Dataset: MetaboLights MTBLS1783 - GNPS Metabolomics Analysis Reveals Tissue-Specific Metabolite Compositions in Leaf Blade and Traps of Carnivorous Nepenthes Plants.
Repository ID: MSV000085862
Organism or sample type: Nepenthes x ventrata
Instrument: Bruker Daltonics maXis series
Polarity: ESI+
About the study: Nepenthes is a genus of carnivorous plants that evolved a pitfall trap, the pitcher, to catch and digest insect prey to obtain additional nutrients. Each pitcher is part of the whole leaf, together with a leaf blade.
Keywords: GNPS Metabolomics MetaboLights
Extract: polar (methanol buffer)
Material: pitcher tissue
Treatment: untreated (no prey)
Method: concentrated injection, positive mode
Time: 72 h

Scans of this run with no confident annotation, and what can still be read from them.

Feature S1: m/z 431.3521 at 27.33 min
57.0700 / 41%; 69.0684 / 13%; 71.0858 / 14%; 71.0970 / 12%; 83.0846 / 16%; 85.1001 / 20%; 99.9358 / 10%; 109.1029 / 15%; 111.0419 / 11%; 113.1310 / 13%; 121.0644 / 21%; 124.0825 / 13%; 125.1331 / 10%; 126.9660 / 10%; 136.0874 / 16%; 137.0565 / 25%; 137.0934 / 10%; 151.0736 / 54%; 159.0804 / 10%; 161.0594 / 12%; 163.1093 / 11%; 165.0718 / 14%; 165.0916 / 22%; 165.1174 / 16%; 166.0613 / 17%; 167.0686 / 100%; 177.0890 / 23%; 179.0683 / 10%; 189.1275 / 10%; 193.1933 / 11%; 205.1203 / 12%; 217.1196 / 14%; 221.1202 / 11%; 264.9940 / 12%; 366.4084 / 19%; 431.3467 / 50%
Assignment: Low-mass fragments fit 165.0916 C10H13O2+, 85.1001 C6H13+, 83.0846 C6H11+, 71.0858 C5H11+, 57.0700 C4H9+.

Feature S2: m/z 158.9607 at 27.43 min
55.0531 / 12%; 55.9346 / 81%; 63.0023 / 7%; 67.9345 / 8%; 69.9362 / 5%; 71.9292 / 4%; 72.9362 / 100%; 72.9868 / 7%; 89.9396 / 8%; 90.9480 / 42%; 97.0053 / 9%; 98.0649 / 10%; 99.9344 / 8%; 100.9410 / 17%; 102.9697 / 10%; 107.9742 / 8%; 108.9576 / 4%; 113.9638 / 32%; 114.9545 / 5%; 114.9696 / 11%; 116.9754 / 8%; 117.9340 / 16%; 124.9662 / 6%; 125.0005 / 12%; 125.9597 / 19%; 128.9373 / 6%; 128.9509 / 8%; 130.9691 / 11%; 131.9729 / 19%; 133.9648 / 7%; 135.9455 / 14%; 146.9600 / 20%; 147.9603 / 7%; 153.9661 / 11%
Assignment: Reads as inorganic or metal-containing ion.

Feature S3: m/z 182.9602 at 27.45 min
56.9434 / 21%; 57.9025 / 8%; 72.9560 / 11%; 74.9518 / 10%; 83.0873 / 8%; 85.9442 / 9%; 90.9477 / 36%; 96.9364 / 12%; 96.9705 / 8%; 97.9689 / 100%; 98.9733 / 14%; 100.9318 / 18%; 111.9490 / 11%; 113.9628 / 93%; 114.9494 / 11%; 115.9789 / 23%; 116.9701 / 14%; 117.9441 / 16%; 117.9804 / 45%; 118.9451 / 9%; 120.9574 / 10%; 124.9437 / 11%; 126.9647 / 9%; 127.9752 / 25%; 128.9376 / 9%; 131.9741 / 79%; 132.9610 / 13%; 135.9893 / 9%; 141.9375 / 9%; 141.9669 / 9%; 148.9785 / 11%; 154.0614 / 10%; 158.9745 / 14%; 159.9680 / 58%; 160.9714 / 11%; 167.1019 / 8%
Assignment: Reads as inorganic or metal-containing ion. This scan alone may not settle the call.

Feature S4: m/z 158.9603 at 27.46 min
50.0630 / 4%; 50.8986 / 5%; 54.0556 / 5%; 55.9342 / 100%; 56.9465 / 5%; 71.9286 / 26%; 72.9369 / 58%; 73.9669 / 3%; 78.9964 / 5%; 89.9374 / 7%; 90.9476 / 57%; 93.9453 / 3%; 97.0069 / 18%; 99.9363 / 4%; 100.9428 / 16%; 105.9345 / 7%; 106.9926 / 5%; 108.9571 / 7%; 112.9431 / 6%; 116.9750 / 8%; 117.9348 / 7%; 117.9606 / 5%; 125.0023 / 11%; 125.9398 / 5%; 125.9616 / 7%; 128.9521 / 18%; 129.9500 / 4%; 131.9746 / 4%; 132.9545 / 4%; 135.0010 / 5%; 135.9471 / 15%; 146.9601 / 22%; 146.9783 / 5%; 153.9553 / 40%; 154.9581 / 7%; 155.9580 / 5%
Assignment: Reads as inorganic or metal-containing ion.

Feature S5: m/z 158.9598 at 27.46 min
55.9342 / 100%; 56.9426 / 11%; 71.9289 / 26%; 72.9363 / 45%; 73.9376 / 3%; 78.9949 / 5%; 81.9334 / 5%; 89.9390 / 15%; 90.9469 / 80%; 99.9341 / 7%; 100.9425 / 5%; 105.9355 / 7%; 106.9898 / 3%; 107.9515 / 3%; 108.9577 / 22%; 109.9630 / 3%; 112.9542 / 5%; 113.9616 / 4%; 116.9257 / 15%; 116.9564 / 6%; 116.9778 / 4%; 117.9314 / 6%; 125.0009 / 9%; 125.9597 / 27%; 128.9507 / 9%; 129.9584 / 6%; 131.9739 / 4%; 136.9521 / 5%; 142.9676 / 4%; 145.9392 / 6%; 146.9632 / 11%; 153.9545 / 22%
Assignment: Reads as inorganic or metal-containing ion.

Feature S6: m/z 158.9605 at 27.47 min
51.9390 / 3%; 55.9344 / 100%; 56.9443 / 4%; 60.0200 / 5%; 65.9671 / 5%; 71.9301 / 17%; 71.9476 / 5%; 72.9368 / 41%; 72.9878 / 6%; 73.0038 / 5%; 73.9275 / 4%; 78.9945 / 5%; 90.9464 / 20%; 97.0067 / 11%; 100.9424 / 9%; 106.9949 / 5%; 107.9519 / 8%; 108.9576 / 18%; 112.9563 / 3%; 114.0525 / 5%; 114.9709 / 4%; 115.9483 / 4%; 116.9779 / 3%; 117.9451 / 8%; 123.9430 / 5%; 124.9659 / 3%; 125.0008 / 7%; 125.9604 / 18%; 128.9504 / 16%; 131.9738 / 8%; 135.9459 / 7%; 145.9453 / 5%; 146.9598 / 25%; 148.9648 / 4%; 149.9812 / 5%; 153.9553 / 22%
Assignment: Reads as inorganic or metal-containing ion.

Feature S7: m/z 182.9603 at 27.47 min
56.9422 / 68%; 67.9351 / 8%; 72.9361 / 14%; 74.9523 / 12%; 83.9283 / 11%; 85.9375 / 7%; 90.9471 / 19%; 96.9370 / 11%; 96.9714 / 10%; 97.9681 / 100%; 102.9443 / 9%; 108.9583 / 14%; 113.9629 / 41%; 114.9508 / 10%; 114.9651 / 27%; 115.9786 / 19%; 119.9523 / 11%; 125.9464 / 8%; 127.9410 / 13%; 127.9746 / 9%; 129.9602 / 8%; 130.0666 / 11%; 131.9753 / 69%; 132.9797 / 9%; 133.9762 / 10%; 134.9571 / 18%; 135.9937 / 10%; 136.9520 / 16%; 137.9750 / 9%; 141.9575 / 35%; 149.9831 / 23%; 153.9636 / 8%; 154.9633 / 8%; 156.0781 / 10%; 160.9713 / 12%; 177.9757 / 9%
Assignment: Reads as inorganic or metal-containing ion. This scan alone may not settle the call.

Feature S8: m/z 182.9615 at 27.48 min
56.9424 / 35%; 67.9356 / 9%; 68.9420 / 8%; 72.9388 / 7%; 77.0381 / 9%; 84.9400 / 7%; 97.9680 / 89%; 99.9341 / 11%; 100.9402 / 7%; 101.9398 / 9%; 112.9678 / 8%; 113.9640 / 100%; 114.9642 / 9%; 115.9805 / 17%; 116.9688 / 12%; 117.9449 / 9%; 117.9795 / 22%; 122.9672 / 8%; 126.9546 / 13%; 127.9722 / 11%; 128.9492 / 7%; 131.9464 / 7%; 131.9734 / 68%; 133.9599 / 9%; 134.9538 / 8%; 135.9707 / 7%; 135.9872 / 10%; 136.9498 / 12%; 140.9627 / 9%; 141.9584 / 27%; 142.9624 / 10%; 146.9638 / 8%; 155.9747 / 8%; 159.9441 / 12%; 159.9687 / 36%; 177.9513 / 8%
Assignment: Reads as inorganic or metal-containing ion. This scan alone may not settle the call.

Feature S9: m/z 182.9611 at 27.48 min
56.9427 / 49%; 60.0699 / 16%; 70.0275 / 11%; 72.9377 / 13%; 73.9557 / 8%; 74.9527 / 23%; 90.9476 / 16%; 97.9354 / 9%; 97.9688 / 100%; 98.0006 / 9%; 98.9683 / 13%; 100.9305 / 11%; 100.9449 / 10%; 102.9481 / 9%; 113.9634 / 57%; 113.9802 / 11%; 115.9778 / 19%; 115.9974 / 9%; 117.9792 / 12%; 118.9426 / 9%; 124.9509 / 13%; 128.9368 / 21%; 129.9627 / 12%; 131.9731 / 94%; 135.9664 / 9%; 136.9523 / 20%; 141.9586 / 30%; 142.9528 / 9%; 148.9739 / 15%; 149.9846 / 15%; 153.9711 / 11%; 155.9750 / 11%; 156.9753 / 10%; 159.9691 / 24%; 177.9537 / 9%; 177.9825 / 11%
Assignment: Reads as inorganic or metal-containing ion.

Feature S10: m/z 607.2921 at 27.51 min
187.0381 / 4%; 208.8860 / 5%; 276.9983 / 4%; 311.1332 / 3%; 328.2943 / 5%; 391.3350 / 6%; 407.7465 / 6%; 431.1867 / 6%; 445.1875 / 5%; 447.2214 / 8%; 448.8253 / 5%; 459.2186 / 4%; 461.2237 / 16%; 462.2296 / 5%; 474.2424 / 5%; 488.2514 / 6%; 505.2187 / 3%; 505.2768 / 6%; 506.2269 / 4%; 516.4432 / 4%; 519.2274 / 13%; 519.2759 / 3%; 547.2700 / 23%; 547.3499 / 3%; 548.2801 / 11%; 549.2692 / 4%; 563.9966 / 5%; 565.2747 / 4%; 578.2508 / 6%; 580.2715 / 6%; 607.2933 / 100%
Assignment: Likely formula C36H38N4O5 ([M+H]+, ion C36H39N4O5+). Class: Tetrapyrroles and derivatives. This scan alone may not settle the call.

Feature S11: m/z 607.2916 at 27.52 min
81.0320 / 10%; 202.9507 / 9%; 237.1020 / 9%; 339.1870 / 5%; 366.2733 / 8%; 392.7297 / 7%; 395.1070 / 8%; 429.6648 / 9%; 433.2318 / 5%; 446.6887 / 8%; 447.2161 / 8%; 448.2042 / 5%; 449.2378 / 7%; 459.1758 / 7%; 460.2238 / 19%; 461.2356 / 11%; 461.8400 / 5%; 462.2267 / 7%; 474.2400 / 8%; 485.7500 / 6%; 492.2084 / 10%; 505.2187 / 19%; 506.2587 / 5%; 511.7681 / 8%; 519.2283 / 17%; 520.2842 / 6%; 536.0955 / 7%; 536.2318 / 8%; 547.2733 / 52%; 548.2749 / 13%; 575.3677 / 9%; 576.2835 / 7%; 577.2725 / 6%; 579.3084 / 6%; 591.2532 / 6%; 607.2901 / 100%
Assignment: Mass differences fit C2H4O2 to 547.2733, C6H10O4 to 461.2356. Likely formula C36H38N4O5 ([M+H]+, ion C36H39N4O5+). Class: Tetrapyrroles and derivatives. This scan alone may not settle the call.

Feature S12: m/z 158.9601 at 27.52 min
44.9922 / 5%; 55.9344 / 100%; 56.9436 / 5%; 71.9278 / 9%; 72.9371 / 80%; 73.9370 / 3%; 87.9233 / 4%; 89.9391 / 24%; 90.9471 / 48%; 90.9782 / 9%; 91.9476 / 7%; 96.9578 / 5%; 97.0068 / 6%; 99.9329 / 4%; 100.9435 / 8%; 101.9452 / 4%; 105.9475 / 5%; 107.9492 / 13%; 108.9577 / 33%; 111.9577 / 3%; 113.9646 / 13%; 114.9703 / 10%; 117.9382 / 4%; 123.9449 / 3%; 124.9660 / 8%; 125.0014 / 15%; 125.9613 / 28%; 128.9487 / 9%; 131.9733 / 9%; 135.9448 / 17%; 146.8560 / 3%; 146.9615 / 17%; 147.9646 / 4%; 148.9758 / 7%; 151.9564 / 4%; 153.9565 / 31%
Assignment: Reads as inorganic or metal-containing ion.

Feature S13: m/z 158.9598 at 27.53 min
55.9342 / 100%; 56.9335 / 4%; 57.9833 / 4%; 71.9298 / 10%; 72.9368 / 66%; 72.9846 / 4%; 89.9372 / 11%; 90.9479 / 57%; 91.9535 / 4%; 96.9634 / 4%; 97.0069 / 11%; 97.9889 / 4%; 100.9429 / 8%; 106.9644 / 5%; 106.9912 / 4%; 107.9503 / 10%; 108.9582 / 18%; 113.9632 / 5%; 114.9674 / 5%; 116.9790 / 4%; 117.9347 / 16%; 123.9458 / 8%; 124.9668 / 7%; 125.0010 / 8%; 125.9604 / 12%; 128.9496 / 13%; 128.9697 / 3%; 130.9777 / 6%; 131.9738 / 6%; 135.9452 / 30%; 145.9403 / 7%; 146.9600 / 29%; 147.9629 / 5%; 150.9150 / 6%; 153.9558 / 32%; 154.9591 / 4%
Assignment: Reads as inorganic or metal-containing ion.

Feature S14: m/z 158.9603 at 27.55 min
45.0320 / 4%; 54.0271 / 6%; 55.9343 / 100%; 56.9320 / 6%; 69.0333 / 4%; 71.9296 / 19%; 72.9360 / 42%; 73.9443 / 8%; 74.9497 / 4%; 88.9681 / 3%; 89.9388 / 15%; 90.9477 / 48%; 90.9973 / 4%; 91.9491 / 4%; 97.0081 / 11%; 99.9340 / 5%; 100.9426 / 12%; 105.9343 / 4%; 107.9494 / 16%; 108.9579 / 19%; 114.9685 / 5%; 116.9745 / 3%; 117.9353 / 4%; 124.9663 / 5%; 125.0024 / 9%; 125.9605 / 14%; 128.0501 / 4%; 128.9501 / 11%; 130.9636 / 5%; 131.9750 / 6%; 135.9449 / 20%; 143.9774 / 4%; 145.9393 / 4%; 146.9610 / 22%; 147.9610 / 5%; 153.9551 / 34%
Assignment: Reads as inorganic or metal-containing ion.

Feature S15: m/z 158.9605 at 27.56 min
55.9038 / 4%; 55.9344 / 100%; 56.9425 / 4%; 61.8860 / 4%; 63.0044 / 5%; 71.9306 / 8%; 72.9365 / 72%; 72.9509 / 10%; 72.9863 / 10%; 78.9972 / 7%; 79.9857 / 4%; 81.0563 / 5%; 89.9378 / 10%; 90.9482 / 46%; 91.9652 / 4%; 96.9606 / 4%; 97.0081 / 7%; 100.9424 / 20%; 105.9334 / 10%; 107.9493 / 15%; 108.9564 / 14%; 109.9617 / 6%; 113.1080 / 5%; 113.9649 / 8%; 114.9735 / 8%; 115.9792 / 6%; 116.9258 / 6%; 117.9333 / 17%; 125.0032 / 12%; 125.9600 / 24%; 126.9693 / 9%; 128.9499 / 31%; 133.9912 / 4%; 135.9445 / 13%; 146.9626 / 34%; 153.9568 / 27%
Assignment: Reads as inorganic or metal-containing ion.

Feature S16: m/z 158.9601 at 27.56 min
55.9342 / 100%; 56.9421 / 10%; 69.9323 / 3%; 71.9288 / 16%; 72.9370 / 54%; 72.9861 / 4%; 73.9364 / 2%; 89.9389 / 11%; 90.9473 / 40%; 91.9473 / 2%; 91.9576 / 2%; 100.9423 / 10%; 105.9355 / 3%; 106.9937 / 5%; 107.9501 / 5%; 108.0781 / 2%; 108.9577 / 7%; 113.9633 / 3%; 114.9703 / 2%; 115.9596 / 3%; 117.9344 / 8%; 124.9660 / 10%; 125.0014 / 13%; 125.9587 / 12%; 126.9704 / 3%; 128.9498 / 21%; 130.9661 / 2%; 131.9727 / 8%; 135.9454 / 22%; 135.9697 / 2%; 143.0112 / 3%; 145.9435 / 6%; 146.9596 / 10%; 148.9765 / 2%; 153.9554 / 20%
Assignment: Reads as inorganic or metal-containing ion.
